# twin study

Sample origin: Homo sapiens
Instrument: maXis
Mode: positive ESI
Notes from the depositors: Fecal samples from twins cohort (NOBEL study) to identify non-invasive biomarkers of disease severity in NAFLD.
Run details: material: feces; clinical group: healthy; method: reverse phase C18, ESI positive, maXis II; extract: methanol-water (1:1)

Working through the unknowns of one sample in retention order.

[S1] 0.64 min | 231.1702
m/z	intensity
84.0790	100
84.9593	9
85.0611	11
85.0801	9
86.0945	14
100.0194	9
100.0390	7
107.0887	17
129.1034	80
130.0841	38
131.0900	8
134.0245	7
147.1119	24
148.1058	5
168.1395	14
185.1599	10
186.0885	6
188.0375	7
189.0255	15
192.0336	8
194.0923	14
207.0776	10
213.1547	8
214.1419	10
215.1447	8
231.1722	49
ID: Composition C11H23N2O3+; not identified further. This scan alone may not settle the call.

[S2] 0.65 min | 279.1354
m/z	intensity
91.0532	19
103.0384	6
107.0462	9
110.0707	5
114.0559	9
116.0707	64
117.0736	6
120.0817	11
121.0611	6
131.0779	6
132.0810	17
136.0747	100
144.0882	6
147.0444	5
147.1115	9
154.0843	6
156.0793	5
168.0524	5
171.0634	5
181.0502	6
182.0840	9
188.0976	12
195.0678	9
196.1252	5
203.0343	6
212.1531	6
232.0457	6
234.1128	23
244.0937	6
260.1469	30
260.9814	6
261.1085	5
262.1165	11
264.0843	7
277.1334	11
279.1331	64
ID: Tentatively tyrosyl-proline, NC(Cc1ccc(O)cc1)C(=O)N1CCCC1C(=O)O or a related isomer (C14H18N2O4, [M+H]+). Likely class: Carboxylic acids and derivatives. This scan alone may not settle the call.
Annotated peaks: 279.1331 = C14H19N2O4+ precursor; 156.0793 = C11H10N+; 147.1115 = C6H15N2O2+; 147.0444 = C9H7O2+; 136.0747 = C8H10NO+; 132.0810 = C9H10N+; 121.0611 = C3H9N2O3+; 116.0707 = C5H10NO2+; 103.0384 = C4H7O3+; 91.0532 = C7H7+
Structure candidates for C14H18N2O4 [M+H]+, most likely first: tyrosyl-proline, NC(Cc1ccc(O)cc1)C(=O)N1CCCC1C(=O)O, p=0.35; not listed, p=0.65

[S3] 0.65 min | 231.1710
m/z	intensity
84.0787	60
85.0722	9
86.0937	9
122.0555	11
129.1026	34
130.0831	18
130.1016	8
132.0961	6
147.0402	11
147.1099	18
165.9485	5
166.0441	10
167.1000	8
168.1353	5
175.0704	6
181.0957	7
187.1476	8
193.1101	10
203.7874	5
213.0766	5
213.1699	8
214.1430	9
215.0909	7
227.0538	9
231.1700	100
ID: C11H23N2O3+; most likely C11H22N2O3 as [M+H]+. No structure assigned.

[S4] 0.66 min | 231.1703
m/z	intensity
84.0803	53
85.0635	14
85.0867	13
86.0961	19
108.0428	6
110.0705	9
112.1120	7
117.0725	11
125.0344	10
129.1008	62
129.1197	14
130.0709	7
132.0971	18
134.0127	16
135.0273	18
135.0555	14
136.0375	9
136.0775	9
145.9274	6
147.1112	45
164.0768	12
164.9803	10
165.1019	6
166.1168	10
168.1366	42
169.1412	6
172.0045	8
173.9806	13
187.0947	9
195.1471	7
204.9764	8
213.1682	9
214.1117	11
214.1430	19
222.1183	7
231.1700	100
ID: C11H23N2O3+; most likely C11H22N2O3 as [M+H]+. No structure assigned.

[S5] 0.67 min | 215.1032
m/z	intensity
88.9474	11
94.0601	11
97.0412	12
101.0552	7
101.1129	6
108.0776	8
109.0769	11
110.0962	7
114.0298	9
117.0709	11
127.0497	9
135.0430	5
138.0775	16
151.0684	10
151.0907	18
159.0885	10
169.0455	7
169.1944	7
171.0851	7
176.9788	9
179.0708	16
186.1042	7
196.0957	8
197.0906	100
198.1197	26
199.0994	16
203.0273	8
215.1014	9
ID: Best ion formula, uncertain: C9H15N2O4+. This scan alone may not settle the call.

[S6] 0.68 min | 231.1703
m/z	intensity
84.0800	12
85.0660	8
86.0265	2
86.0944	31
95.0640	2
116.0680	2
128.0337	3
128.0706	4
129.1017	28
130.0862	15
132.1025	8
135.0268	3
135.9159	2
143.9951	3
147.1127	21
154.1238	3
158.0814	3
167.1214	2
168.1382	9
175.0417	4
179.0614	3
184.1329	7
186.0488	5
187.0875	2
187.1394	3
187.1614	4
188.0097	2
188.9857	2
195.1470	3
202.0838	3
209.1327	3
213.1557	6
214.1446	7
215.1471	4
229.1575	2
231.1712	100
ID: Low-mass fragments fit 168.1382 C10H18NO+, 130.0862 C6H12NO2+, 129.1017 C6H13N2O+, 128.0706 C6H10NO2+, 84.0800 C5H10N+. Commonly read as 84.0800 (lysine or pipecolate immonium), though other structures fit.

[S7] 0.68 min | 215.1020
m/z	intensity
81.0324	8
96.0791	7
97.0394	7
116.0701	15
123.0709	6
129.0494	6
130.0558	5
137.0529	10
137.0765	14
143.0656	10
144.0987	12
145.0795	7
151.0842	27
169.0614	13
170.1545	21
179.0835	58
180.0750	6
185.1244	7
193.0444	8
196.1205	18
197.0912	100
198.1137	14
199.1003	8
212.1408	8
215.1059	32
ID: Best ion formula, uncertain: C9H15N2O4+. This scan alone may not settle the call.

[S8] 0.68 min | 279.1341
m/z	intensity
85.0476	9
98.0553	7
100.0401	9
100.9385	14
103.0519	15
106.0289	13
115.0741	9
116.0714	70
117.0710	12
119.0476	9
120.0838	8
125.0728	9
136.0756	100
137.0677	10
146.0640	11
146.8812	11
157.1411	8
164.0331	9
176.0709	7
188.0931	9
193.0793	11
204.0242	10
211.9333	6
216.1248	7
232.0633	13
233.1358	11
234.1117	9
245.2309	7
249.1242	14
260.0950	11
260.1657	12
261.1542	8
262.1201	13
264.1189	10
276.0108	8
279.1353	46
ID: Tentatively tyrosyl-proline, NC(Cc1ccc(O)cc1)C(=O)N1CCCC1C(=O)O or a related isomer (C14H18N2O4, [M+H]+).

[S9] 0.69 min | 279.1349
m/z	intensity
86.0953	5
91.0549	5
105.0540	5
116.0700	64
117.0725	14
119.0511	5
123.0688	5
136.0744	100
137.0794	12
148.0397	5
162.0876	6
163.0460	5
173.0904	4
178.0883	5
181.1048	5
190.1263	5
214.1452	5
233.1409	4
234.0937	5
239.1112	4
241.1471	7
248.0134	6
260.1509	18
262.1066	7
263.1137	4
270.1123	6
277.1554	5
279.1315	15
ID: Tentatively tyrosyl-proline, NC(Cc1ccc(O)cc1)C(=O)N1CCCC1C(=O)O or a related isomer (C14H18N2O4, [M+H]+). Likely class: Carboxylic acids and derivatives.
Annotated peaks: 279.1315 = C14H19N2O4+ precursor; 262.1066 = C14H16NO4+; 173.0904 = C7H13N2O3+; 136.0744 = C8H10NO+; 116.0700 = C5H10NO2+; 105.0540 = C4H9O3+; 86.0953 = C5H12N+
Structure candidates for C14H18N2O4 [M+H]+, most likely first: tyrosyl-proline, NC(Cc1ccc(O)cc1)C(=O)N1CCCC1C(=O)O, p=0.41; not listed, p=0.59

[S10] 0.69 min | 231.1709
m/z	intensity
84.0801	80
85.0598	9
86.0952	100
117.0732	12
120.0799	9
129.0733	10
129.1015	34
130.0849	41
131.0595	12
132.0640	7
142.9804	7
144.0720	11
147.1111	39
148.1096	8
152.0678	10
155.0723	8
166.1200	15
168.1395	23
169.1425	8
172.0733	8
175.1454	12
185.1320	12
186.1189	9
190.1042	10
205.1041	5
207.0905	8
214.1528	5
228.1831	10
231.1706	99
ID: C11H23N2O3+; most likely C11H22N2O3 as [M+H]+. No structure assigned. Likely class: Carboxylic acids and derivatives.
Annotated peaks: 231.1706 = C11H23N2O3+ precursor; 132.0640 = C5H10NO3+; 130.0849 = C6H12NO2+; 129.1015 = C6H13N2O+; 120.0799 = C8H10N+; 86.0952 = C5H12N+; 84.0801 = C5H10N+
Structure candidates for C11H22N2O3 [M+H]+, most likely first: 6-amino-2-(2-methylbutanoylamino)hexanoic acid, CCC(C)C(=O)NC(CCCCN)C(=O)O, p=0.11; 6-amino-2-(3-methylbutanoylamino)hexanoic acid, CC(C)CC(=O)NC(CCCCN)C(=O)O, p=0.05; Lys-C5:0, CCCCC(=O)NC(CCCCN)C(=O)O (in silico), p=0.04; not listed, p=0.80

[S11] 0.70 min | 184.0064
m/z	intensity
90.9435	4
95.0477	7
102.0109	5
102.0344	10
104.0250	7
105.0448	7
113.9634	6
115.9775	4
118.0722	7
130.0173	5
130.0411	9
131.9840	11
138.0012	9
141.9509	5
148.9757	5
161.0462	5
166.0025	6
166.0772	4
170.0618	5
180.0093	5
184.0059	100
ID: Best ion formula, uncertain: C7H6NO3S+.

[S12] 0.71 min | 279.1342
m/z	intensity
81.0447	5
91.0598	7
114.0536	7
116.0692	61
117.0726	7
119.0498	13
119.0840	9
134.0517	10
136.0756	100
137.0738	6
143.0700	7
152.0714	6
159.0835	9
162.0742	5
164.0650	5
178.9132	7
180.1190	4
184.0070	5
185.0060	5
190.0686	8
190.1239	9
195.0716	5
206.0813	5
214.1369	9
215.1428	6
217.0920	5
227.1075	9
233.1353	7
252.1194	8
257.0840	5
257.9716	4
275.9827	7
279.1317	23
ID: Tentatively tyrosyl-proline, NC(Cc1ccc(O)cc1)C(=O)N1CCCC1C(=O)O or a related isomer (C14H18N2O4, [M+H]+). Likely class: Carboxylic acids and derivatives.
Annotated peaks: 279.1317 = C14H19N2O4+ precursor; 206.0813 = C11H12NO3+; 143.0700 = C7H11O3+; 136.0756 = C8H10NO+; 116.0692 = C5H10NO2+; 114.0536 = C5H8NO2+; 81.0447 = C4H5N2+
Structure candidates for C14H18N2O4 [M+H]+, most likely first: tyrosyl-proline, NC(Cc1ccc(O)cc1)C(=O)N1CCCC1C(=O)O, p=0.47; not listed, p=0.53

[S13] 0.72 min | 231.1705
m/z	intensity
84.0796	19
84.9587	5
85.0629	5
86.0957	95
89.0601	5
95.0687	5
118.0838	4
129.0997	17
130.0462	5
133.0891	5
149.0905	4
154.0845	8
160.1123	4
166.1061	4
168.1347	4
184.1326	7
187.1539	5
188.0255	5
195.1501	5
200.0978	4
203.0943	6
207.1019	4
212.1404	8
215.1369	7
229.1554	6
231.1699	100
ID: C11H23N2O3+; most likely C11H22N2O3 as [M+H]+. No structure assigned. Likely class: Carboxylic acids and derivatives.
Annotated peaks: 231.1699 = C11H23N2O3+ precursor; 184.1326 = C10H18NO2+; 160.1123 = C11H14N+; 149.0905 = C5H13N2O3+; 86.0957 = C5H12N+; 84.0796 = C5H10N+

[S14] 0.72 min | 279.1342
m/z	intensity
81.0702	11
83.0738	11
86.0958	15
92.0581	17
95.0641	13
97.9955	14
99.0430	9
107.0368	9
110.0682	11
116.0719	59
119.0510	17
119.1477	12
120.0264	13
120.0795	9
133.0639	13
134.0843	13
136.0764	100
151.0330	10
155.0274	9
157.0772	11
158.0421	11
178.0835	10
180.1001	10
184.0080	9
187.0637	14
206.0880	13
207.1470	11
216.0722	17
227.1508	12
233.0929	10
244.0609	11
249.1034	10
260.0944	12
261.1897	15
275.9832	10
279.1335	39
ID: Best ion formula, uncertain: C14H19N2O4+. This scan alone may not settle the call.

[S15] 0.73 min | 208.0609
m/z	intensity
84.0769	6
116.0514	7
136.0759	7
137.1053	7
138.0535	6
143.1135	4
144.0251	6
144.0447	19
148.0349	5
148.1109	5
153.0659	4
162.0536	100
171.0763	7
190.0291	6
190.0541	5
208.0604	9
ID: C10H10NO4+; most likely C10H9NO4 as [M+H]+. No structure assigned. This scan alone may not settle the call.
Annotated peaks: 208.0604 = C10H10NO4+ precursor; 162.0536 = C9H8NO2+; 144.0447 = C9H6NO+; 138.0535 = C7H8NO2+; 136.0759 = C8H10NO+
Structure candidates for C10H9NO4 [M+H]+, most likely first: 2-(6-hydroxy-2-oxo-1,3-dihydroindol-3-yl)acetic acid, O=C(O)CC1C(=O)Nc2cc(O)ccc21, p=0.07; 2-(7-hydroxy-2-oxo-1,3-dihydroindol-3-yl)acetic acid, O=C(O)CC1C(=O)Nc2c(O)cccc21, p=0.06; 2-(5-hydroxy-2-oxo-1,3-dihydroindol-3-yl)acetic acid, O=C(O)CC1C(=O)Nc2ccc(O)cc21 (in silico), p=0.04; not listed, p=0.83

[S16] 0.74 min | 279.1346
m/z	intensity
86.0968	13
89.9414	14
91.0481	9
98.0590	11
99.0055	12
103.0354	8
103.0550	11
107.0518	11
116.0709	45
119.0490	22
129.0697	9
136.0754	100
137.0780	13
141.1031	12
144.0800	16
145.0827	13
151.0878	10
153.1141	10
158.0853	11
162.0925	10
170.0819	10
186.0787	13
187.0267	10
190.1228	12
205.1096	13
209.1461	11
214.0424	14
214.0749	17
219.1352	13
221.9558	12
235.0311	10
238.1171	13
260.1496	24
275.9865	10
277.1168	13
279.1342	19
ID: Composition C14H19N2O4+; not identified further. This scan alone may not settle the call.
